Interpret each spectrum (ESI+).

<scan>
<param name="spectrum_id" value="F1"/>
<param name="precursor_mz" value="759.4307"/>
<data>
<peak mz="759.438" ab="0.193" ann="precursor"/>
<peak mz="451.321" ab="0.971" ann="C30H43O3+"/>
<peak mz="433.310" ab="0.937" ann="C30H41O2+"/>
<peak mz="257.154" ab="0.265" ann="C17H21O2+"/>
<peak mz="253.195" ab="0.227" ann="C19H25+"/>
<peak mz="211.148" ab="0.194" ann="C16H19+"/>
<peak mz="183.117" ab="0.185" ann="C14H15+"/>
<peak mz="159.117" ab="0.200" ann="C12H15+"/>
<peak mz="147.117" ab="0.190" ann="C11H15+"/>
<peak mz="145.101" ab="0.274" ann="C11H13+"/>
<peak mz="135.117" ab="0.245" ann="C10H15+"/>
<peak mz="133.101" ab="0.193" ann="C10H13+"/>
<peak mz="131.086" ab="0.188" ann="C10H11+"/>
<peak mz="129.055" ab="0.247" ann="C6H9O3+"/>
<peak mz="121.101" ab="0.233" ann="C9H13+"/>
<peak mz="119.086" ab="0.450" ann="C9H11+"/>
<peak mz="107.086" ab="0.385" ann="C8H11+"/>
<peak mz="105.070" ab="0.257" ann="C8H9+"/>
<peak mz="95.086" ab="0.309" ann="C7H11+"/>
<peak mz="93.070" ab="0.201" ann="C7H9+"/>
<peak mz="85.029" ab="1.000" ann="C4H5O2+"/>
<peak mz="71.050" ab="0.618" ann="C4H7O+"/>
</data>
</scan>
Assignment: Tentative composition C42H63O12+. Collision energy 27.5.

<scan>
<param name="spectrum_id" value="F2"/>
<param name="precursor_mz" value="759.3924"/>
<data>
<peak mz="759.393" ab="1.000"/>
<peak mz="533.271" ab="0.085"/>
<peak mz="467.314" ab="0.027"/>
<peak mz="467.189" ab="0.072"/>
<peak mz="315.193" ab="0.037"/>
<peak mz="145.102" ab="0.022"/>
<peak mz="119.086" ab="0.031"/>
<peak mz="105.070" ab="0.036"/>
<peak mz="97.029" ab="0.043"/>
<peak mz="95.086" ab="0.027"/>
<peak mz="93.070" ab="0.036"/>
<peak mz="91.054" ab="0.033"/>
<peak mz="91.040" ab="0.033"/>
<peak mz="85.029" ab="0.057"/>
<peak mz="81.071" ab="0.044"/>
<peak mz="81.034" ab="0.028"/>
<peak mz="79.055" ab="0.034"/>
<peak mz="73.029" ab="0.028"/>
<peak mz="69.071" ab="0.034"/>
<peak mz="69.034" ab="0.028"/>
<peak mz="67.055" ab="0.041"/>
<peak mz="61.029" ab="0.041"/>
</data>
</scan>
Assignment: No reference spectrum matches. Formula: undetermined. Small ions: 145.102 C11H13+, 119.086 C9H11+, 105.070 C8H9+, 97.029 C5H5O2+, 93.070 C7H9+, 91.054 C7H7+, 73.029 C3H5O2+. Commonly read as 91.054 (benzyl or tropylium), though other structures fit. Collision energy 27.5.

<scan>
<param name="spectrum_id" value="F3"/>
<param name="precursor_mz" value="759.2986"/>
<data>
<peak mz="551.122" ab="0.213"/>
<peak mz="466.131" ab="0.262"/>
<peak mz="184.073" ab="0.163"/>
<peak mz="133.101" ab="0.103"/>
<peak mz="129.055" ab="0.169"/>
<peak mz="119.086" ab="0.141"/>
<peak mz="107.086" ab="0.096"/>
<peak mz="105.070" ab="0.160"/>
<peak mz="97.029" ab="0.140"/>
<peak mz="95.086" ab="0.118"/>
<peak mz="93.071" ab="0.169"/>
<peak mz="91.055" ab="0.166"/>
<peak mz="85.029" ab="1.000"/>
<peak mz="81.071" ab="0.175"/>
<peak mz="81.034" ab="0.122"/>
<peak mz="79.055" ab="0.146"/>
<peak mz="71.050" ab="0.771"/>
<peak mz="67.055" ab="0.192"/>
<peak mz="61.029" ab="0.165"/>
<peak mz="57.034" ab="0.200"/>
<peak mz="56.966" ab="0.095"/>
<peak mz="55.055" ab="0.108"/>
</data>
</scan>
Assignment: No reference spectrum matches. Formula: undetermined. Small ions: 133.101 C10H13+, 129.055 C6H9O3+, 119.086 C9H11+, 105.070 C8H9+, 97.029 C5H5O2+, 95.086 C7H11+, 93.071 C7H9+, 91.055 C7H7+. Commonly read as 91.055 (benzyl or tropylium), though other structures fit. Collision energy 27.5.

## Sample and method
Organism listed for the study: Ilex latifolia
MS platform: Q Exactive
Project: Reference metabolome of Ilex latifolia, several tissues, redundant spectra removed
